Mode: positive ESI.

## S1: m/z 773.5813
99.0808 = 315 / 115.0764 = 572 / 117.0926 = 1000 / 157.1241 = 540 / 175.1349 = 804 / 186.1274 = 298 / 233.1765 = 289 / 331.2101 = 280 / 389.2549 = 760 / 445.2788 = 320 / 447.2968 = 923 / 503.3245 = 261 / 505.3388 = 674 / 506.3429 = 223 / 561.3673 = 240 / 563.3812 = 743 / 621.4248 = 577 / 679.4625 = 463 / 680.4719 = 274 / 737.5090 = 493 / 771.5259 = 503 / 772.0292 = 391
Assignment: Low-mass fragments fit 99.0808 C6H11O+. Observed at 580 s.

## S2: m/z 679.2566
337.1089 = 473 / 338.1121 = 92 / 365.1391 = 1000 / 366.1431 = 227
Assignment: Tentative formulas, best first: C31H44NaO15+, score 0.18. Observed at 583 s.

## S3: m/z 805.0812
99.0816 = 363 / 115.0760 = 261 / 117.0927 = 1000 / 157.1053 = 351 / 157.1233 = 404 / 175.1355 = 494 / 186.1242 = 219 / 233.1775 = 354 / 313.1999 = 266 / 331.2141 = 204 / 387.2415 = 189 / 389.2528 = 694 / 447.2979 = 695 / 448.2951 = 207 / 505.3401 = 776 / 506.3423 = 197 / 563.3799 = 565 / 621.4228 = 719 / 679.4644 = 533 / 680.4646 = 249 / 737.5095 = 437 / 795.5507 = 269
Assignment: Low-mass fragments fit 115.0760 C6H11O2+. Observed at 588 s.

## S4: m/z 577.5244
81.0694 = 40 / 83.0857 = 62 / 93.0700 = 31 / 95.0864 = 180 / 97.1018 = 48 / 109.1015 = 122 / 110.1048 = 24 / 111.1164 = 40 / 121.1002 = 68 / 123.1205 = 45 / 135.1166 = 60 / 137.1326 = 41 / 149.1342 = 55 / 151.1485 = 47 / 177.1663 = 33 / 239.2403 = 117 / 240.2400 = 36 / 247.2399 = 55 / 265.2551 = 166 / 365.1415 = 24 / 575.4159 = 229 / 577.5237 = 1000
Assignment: Low-mass fragments fit 135.1166 C10H15+, 121.1002 C9H13+, 109.1015 C8H13+, 97.1018 C7H13+, 83.0857 C6H11+. Observed at 590 s.

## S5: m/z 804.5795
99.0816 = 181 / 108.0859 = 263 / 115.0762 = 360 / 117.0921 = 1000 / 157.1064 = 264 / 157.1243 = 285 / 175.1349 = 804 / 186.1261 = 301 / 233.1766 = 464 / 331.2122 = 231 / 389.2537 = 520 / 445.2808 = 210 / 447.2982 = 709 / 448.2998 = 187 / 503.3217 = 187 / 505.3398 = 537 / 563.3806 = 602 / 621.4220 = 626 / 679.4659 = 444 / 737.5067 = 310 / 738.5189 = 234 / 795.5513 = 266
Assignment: Unassigned. Observed at 590 s.

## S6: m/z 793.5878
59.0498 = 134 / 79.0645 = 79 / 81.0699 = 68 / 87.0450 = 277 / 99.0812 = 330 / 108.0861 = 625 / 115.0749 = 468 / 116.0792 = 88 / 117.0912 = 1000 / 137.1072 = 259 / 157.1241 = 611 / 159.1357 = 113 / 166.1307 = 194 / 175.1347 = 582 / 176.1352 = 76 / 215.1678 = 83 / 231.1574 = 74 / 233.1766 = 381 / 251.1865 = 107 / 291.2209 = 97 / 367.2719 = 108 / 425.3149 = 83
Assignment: Low-mass fragments fit 137.1072 C8H13N2+, 117.0912 C6H13O2+, 81.0699 C6H9+, 59.0498 C3H7O+. Observed at 591 s.

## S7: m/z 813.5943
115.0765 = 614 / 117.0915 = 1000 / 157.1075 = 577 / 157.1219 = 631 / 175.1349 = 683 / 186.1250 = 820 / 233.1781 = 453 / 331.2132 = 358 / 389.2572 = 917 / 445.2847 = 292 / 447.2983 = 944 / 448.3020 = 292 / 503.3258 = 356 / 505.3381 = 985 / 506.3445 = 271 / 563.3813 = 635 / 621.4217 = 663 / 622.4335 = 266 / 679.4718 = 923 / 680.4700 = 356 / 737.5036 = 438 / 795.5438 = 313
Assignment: Low-mass fragments fit 157.1075 C6H13N4O+, 117.0915 C6H13O2+. Observed at 593 s.

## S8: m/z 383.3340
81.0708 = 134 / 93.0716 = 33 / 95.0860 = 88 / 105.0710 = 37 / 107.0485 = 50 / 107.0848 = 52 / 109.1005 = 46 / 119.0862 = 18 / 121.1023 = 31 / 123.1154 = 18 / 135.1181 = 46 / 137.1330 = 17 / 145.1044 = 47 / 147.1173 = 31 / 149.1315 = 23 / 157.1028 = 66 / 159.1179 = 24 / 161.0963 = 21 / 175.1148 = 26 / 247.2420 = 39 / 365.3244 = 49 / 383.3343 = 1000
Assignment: Neutral losses: H2O to 365.3244. Low-mass fragments fit 149.1315 C11H17+, 147.1173 C11H15+, 109.1005 C8H13+, 107.0848 C8H11+, 95.0860 C7H11+. Observed at 614 s.

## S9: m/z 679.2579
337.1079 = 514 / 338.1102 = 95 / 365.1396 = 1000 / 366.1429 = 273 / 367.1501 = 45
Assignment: Tentative formulas, best first: C31H44NaO15+, score 0.19. Observed at 616 s.

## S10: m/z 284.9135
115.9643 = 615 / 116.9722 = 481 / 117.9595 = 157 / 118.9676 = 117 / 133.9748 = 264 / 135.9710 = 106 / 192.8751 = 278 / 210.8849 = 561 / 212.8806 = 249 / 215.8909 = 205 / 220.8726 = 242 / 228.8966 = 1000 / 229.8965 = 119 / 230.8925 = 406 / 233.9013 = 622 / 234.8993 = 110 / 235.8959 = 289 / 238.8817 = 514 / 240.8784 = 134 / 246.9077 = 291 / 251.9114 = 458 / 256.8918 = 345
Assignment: Reads as inorganic or metal-containing ion. Estimated probability 0.80. Observed at 637 s.

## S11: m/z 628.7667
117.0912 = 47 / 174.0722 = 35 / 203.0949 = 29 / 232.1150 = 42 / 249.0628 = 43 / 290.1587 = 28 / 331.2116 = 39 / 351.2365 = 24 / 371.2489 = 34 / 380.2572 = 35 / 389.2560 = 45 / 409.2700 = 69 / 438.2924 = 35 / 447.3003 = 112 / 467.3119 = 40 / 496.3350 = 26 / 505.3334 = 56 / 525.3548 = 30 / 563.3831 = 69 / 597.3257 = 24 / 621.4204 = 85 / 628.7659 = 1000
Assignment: Low-mass fragments fit 117.0912 C6H13O2+. Observed at 639 s.

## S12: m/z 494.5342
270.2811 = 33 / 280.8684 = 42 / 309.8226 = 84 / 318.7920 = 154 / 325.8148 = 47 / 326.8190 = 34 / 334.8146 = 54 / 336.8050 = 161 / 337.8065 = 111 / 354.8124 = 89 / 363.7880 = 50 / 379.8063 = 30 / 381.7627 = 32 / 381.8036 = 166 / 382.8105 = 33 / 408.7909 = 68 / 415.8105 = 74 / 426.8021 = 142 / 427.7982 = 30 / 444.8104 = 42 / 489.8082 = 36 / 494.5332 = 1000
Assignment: Reads as inorganic or metal-containing ion. Estimated probability 0.80. Observed at 647 s.

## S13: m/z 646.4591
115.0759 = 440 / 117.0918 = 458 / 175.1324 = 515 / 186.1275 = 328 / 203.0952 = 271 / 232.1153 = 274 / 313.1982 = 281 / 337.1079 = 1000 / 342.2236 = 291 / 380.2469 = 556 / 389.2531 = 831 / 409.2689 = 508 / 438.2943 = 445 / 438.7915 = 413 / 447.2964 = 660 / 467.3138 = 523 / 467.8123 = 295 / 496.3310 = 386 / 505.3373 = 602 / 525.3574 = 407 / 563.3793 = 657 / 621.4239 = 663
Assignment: Low-mass fragments fit 115.0759 C6H11O2+. Observed at 654 s.

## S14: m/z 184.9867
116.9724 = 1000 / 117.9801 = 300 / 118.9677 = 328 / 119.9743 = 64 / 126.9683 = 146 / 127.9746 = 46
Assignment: Reads as inorganic or metal-containing ion. Estimated probability 0.80. Observed at 661 s.

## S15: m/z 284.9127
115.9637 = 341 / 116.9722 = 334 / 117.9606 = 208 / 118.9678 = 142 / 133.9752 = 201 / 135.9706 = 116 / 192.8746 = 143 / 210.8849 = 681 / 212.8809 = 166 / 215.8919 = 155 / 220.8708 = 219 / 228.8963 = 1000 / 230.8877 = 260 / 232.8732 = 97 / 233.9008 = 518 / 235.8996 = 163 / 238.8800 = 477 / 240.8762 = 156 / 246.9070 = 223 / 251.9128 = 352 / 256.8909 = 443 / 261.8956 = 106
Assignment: Reads as inorganic or metal-containing ion. Estimated probability 0.80. Observed at 669 s.

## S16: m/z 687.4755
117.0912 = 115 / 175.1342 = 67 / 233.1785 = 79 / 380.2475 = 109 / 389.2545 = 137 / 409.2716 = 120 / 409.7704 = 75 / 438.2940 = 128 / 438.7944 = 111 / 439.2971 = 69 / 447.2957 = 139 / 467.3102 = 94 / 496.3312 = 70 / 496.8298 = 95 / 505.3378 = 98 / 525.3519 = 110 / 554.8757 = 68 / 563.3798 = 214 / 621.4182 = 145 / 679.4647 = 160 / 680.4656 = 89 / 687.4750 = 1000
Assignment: Low-mass fragments fit 117.0912 C6H13O2+. Observed at 693 s.

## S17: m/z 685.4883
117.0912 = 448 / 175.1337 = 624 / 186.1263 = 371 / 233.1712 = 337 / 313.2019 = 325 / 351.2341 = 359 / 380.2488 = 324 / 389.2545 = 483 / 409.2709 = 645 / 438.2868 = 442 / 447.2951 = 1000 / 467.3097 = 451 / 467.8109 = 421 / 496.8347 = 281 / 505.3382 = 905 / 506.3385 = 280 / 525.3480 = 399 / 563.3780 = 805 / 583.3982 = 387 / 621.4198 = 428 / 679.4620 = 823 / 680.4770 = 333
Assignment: Low-mass fragments fit 117.0912 C6H13O2+. Observed at 694 s.

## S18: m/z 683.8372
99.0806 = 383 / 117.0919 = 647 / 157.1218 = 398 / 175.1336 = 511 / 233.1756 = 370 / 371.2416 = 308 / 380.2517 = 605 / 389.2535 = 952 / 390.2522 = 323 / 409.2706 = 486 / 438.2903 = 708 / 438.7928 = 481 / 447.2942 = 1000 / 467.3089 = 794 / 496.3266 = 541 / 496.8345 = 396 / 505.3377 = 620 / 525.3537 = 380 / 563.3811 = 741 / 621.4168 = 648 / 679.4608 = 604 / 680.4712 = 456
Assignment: Low-mass fragments fit 99.0806 C6H11O+. Observed at 694 s.

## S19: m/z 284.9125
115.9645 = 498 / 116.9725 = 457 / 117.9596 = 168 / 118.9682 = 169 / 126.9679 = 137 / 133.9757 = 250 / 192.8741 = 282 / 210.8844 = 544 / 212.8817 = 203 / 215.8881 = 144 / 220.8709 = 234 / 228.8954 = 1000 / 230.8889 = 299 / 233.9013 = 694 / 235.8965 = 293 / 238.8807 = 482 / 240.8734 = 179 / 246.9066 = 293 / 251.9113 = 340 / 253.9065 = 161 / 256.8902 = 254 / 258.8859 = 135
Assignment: Reads as inorganic or metal-containing ion. Estimated probability 0.80. Observed at 699 s.

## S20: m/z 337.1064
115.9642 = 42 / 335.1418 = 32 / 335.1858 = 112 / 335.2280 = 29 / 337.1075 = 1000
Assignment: Tentative composition C20H17O5+. Observed at 703 s.

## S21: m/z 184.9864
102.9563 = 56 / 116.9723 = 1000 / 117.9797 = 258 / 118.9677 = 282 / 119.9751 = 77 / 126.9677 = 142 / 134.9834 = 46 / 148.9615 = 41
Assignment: Reads as inorganic or metal-containing ion. Estimated probability 0.80. Observed at 710 s.

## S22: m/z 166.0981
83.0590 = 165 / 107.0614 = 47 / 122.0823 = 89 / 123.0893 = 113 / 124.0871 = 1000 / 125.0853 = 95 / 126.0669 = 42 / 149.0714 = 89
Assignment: Ion C8H12N3O+, likely [M+H]+ of C8H11N3O; structure open. This scan alone may not settle the call. Estimated probability 0.78. Observed at 726 s.

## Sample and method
Source: Homo sapiens
Instrument: maXis
Preparation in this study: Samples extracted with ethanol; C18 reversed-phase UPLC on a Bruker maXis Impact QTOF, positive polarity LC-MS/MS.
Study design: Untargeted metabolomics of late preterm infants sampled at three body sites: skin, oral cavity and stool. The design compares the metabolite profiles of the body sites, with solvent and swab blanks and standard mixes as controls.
Material: feces
Method: C18 RP-UPLC maXis Impact positive mode
Clinical group: healthy late preterm infant
Keywords: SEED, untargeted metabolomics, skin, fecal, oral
